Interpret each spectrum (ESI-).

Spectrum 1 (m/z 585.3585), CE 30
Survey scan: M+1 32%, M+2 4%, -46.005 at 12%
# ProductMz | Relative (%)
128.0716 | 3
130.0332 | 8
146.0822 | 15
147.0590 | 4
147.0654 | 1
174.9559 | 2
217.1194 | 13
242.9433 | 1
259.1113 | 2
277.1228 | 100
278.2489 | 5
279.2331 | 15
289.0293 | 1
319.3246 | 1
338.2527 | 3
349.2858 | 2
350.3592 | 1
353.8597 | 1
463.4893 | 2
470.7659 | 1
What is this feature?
Ion formula probably C30H53N2O7S-. Estimated probability 0.63. Retention time: 5.3 min.
Annotated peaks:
- 130.0332: C5H8NOS-
- 146.0822: C6H12NO3-
- 217.1194: C9H17N2O4-
- 278.2489: C18H32NO-
- 279.2331: C18H31O2-

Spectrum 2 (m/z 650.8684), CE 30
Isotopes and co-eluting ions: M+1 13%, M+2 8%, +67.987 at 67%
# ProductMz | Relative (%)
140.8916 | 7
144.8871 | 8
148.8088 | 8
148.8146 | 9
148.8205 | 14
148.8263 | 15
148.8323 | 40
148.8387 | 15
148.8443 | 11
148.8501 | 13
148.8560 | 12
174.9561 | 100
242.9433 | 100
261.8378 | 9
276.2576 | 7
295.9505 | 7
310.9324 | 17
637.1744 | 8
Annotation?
Reads as inorganic or metal-containing ion. Estimated probability 0.80. Retention time: 5.3 min.

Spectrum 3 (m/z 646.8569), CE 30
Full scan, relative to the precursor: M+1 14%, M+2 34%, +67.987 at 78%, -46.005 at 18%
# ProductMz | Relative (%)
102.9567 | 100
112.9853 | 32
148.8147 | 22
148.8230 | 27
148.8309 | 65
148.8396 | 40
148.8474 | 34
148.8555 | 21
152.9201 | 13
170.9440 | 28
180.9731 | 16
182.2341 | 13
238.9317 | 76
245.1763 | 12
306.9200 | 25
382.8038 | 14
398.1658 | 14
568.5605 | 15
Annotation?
Reads as inorganic or metal-containing ion. Estimated probability 0.80. Retention time: 5.4 min.

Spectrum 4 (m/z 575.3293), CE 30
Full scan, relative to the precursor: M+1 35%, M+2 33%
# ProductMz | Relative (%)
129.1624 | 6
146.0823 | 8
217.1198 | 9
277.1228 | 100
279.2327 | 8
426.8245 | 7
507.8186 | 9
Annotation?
Ion C29H52ClN2O5S-, likely [M+Cl]- of C29H52N2O5S; structure open. Estimated probability 0.75. Retention time: 5.3 min.
Structure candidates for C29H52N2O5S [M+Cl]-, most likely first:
- CCCCCC=CCC=CCCCCCCCC(=O)SCCNC(=O)CCNC(=O)C(O)C(C)(C)CO (in silico) 0.22
- none of these 0.78
Annotated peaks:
- 146.0823: C6H12NO3-
- 217.1198: C9H17N2O4-
- 279.2327: C18H31O2-

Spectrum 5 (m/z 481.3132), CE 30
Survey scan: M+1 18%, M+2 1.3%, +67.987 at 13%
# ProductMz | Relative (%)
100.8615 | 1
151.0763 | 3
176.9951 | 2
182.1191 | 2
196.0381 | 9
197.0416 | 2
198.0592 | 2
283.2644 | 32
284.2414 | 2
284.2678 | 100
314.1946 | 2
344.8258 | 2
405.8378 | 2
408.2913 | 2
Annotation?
Ion formula probably C23H47NO7P-. The selected precursor is its M+1 isotope peak. Retention time: 5.2 min.

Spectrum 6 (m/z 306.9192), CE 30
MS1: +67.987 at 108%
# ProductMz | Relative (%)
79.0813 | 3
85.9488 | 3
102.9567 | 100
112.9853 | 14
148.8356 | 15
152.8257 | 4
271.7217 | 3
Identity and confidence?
Reads as inorganic or metal-containing ion. Estimated probability 0.80. Retention time: 5.2 min.

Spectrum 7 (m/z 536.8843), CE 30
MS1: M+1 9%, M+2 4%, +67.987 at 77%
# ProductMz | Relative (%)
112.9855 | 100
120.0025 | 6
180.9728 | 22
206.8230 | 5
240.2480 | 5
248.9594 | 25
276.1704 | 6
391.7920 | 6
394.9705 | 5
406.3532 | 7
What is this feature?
Reads as inorganic or metal-containing ion. Estimated probability 0.80. Retention time: 5.6 min.

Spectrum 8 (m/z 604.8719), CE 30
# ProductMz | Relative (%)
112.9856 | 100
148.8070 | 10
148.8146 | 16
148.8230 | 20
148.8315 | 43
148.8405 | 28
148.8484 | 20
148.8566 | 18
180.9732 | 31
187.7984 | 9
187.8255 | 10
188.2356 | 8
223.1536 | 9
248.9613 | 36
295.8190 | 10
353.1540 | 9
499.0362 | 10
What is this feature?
Reads as inorganic or metal-containing ion. Estimated probability 0.80. The spectrum may be mixed. Retention time: 5.6 min.

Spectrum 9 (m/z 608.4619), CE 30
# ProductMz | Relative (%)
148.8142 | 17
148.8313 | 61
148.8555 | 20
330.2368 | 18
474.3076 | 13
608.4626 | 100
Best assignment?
Ion formula C36H63O7-; adduct and structure open. The selected precursor is its M+1 isotope peak. Retention time: 5.6 min.

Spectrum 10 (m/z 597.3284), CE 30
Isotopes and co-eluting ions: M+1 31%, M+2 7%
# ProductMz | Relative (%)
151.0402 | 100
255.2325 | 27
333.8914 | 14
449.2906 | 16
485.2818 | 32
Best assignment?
Ion formula probably C31H49O11-. Estimated probability 0.58. Retention time: 5.3 min.
Annotated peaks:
- 151.0402: C8H7O3-
- 255.2325: C16H31O2-
- 449.2906: C26H41O6-

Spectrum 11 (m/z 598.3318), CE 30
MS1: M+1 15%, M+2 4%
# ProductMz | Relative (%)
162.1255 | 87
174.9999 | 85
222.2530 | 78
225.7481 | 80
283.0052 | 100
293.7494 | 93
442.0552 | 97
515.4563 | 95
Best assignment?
Ion formula probably C31H49O11-. The selected precursor is its M+1 isotope peak. Retention time: 5.5 min.

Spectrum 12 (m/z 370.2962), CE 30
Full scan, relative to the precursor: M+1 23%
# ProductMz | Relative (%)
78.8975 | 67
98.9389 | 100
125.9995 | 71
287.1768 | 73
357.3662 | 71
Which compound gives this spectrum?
Ion formula probably C21H40NO4-. Some main peaks are unassigned, so the spectrum may be mixed. Retention time: 5.2 min.

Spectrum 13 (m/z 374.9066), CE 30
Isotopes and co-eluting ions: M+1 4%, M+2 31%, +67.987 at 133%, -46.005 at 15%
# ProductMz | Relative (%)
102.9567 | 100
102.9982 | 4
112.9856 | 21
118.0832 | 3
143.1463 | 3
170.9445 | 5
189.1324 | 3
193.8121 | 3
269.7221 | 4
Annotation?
Likely salt cluster ion: C5H5O10ClNa5-. Estimated probability 0.97. Retention time: 5.2 min.

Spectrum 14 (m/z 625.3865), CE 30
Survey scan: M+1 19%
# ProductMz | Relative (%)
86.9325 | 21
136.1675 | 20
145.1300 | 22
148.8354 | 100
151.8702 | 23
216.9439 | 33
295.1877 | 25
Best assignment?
Ion formula probably C34H55O10-. The selected precursor is its M+2 isotope peak. Retention time: 5.5 min.

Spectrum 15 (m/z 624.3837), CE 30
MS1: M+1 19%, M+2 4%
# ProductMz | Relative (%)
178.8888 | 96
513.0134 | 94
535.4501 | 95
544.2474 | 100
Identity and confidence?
Ion formula probably C34H55O10-. The selected precursor is its M+1 isotope peak. Retention time: 5.4 min.

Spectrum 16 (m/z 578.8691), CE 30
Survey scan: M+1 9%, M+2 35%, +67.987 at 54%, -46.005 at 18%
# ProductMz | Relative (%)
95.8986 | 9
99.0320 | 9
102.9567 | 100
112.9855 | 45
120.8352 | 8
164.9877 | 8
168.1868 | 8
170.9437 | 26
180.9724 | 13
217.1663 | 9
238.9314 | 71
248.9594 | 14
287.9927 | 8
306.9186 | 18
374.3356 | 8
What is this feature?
Reads as inorganic or metal-containing ion. Estimated probability 0.80. Retention time: 5.5 min.

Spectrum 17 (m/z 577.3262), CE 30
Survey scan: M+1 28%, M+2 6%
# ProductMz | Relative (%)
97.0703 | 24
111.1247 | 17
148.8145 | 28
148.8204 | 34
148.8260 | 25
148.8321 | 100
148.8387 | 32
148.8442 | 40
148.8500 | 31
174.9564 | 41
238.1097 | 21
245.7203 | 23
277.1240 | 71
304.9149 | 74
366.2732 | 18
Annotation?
Ion formula probably C29H52ClN2O5S-. The selected precursor is its M+2 isotope peak. Retention time: 5.4 min.

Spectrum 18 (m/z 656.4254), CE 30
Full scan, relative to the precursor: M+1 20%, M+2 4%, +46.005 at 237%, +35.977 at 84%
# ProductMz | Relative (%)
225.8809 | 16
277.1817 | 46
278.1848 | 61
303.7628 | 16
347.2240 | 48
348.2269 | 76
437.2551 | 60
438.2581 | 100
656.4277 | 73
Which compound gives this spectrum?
Ion formula C39H59O8-; adduct and structure open. The selected precursor is its M+1 isotope peak. Retention time: 5.2 min.

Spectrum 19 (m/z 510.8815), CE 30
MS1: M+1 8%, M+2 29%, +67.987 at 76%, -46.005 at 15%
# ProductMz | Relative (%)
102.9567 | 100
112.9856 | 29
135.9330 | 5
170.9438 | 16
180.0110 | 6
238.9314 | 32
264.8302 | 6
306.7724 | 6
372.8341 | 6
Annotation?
Reads as inorganic or metal-containing ion. Estimated probability 0.80. Retention time: 5.2 min.

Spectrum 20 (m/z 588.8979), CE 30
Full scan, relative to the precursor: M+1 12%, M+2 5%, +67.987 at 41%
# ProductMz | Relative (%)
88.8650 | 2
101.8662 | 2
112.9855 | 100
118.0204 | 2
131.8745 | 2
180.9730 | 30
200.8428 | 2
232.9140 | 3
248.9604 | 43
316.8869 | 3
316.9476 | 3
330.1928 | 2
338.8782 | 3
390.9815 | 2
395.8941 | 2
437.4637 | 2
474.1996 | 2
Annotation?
Reads as inorganic or metal-containing ion. Estimated probability 0.80. Retention time: 5.2 min.

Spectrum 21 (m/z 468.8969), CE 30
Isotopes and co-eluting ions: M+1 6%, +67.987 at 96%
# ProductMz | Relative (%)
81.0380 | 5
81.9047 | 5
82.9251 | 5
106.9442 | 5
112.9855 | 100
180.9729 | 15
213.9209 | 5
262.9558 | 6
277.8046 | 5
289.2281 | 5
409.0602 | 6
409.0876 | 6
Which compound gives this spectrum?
Reads as inorganic or metal-containing ion. Estimated probability 0.65. Retention time: 5.3 min.

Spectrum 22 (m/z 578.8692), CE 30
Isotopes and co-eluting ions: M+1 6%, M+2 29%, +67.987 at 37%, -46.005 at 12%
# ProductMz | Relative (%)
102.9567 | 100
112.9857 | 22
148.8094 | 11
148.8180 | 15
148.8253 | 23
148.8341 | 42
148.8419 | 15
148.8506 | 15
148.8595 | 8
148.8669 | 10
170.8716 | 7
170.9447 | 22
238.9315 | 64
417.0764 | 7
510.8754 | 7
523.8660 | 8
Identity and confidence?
Reads as inorganic or metal-containing ion. Estimated probability 0.80. Retention time: 5.1 min.

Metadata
Organism: Helicoverpa armigera
Acquired on: Thermo Fusion Tribrid Orbitrap
Treatment: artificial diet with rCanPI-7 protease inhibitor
Method: negative mode
Time: late response (48 h)
Medium: artificial diet
Material: whole larvae
Run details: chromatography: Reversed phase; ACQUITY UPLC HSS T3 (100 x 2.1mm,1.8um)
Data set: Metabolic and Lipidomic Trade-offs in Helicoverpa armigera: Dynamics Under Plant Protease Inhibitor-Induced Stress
